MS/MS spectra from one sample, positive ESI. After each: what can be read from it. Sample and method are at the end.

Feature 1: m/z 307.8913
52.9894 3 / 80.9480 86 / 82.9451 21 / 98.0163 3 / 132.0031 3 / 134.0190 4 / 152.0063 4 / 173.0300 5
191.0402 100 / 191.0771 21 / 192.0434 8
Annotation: Likely inorganic or metal-containing ion. This scan alone may not settle the call. Confidence 0.78. Observed at 16 s.

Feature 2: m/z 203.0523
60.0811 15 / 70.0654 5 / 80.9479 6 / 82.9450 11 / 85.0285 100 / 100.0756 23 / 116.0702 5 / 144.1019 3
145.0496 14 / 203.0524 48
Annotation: Best ion formula, uncertain: C6H12NaO6+. Confidence 0.52. Observed at 17 s.
Peak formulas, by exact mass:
85.0285: C4H5O2+
145.0496: C6H9O4+ (loss of H3NaO2)
203.0524: C6H12NaO6+ (precursor)

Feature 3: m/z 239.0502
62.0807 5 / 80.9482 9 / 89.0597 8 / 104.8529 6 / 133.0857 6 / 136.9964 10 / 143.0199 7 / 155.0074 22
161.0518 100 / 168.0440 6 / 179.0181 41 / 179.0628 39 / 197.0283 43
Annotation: No formula scored well. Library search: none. Observed at 18 s.

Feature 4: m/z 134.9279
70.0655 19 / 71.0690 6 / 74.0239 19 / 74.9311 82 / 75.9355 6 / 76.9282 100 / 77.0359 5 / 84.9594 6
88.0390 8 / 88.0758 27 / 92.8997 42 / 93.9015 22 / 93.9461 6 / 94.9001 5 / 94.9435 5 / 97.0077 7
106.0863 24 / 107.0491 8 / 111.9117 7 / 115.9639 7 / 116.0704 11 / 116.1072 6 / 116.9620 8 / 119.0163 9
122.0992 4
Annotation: Likely inorganic or metal-containing ion. Confidence 0.80. Observed at 18 s.

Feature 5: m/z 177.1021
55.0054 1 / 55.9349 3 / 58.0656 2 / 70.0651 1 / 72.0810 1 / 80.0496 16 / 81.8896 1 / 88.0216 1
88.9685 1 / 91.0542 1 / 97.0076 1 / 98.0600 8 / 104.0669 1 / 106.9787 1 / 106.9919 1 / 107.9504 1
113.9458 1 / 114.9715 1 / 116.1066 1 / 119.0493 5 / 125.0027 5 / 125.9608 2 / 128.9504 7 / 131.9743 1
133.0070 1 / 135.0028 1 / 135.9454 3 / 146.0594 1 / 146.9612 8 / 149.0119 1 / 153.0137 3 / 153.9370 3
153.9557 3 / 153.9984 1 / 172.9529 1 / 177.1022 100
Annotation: No formula scored well. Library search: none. Observed at 22 s.

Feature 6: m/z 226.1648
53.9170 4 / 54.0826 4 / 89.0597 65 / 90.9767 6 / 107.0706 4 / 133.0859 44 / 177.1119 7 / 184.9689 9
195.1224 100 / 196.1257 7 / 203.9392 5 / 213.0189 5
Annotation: [M+NH4]+ of C9H20O5; best candidate, uncertain: COCCOCCOCCOCCO. Confidence 0.67. Observed at 37 s.
Ranked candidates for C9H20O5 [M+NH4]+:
COCCOCCOCCOCCO (0.67)
something else (0.33)
Peak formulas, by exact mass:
89.0597: C4H9O2+
107.0706: C4H11O3+
133.0859: C6H13O3+ (loss of C3H11NO2)
177.1119: C8H17O4+ (loss of CH7NO)
195.1224: C8H19O5+ (loss of CH5N)

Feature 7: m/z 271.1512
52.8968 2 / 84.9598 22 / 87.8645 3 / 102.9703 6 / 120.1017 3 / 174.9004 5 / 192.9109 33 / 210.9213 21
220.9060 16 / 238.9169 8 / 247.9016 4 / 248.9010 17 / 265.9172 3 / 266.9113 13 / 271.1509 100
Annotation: Likely inorganic or metal-containing ion. Confidence 0.80. Observed at 235 s.

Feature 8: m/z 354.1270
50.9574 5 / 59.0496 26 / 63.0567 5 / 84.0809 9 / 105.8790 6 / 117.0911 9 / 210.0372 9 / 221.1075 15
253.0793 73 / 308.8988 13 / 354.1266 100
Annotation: C19H20N3O2S+; most likely C19H19N3O2S as [M+H]+. No structure assigned. Class: Benzothiazepines. Confidence 0.84. Observed at 268 s.
Ranked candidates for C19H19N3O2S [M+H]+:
O=C(O)CN1CCN(C2=Nc3ccccc3Sc3ccccc32)CC1 (in silico) (0.15)
something else (0.85)
Peak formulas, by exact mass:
59.0496: C3H7O+
84.0809: C5H10N+
117.0911: C6H13O2+
210.0372: C13H8NS+
221.1075: C15H13N2+
253.0793: C15H13N2S+
354.1266: C19H20N3O2S+ (precursor)

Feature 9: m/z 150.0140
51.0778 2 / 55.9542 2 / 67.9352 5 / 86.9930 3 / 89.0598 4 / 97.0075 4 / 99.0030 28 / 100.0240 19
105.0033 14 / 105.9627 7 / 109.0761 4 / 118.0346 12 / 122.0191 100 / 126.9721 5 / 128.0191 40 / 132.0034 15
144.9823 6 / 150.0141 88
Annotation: Neutral losses: H2O to 132.0034, CO to 122.0191. No formula scored well. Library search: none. Observed at 286 s.

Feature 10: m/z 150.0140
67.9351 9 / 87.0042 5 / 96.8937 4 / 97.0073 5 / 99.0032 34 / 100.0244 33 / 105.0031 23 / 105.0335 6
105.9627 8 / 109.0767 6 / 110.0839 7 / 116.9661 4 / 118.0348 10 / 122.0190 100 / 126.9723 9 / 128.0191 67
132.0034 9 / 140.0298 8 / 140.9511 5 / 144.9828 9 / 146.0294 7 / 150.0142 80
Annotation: Neutral losses: CO to 122.0190. No formula scored well. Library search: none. Observed at 319 s.

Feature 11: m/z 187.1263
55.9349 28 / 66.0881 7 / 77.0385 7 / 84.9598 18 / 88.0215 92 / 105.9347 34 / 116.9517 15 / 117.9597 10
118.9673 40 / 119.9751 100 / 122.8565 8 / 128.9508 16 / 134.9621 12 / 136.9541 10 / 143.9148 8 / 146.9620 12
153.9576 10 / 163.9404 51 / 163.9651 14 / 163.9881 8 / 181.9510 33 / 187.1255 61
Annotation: Likely inorganic or metal-containing ion. Confidence 0.80. Observed at 324 s.

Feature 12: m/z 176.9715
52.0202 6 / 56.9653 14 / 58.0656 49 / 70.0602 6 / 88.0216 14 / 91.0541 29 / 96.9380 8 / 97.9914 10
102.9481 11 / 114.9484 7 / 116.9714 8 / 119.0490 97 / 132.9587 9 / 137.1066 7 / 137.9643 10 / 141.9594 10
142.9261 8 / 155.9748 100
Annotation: No formula scored well. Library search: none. Observed at 358 s.

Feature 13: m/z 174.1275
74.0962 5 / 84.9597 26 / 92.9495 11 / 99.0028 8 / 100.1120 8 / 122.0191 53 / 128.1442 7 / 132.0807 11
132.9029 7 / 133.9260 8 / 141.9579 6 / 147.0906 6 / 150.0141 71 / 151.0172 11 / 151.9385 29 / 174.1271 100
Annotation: Best ion formula, uncertain: C12H16N+. This scan alone may not settle the call. Observed at 359 s.

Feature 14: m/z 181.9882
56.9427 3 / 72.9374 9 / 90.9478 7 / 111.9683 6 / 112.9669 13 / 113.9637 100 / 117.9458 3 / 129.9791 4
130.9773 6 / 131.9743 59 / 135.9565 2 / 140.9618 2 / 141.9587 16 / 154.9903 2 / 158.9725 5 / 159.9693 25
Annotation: Likely inorganic or metal-containing ion. Confidence 0.80. Observed at 364 s.

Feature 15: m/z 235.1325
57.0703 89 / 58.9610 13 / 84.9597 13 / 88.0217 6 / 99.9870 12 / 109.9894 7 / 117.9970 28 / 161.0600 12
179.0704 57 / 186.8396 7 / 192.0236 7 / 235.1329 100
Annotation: C14H19O3+; most likely C14H18O3 as [M+H]+. No structure assigned. Confidence 0.87. Observed at 380 s.
Peak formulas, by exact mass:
57.0703: C4H9+
161.0600: C10H9O2+ (loss of C4H10O)
179.0704: C10H11O3+ (loss of C4H8)
235.1329: C14H19O3+ (precursor)

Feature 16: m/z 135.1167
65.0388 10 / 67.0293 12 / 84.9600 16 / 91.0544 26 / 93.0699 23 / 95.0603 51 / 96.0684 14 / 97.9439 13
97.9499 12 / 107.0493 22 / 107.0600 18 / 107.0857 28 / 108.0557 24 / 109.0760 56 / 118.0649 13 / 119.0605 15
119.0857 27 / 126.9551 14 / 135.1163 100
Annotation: Ion formula C10H15+; adduct and structure open. Observed at 381 s.

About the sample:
Organism: Homo sapiens
Mass spectrometer: Q Exactive
Preparation in this study: 80% ethanol extraction of NIST SRM 1950; UHPLC on Phenomenex Kinetex (1.3, 1.7, 2.6 um) and Luna (1.6 um Polar, PS) C18 columns; Thermo Q Exactive, positive mode, DDA MS2.
This injection: method: Kinetex 2.6 um C18; dose: dilution factor 125; extract: 80% ethanol; material: serum (NIST SRM 1950)
Project: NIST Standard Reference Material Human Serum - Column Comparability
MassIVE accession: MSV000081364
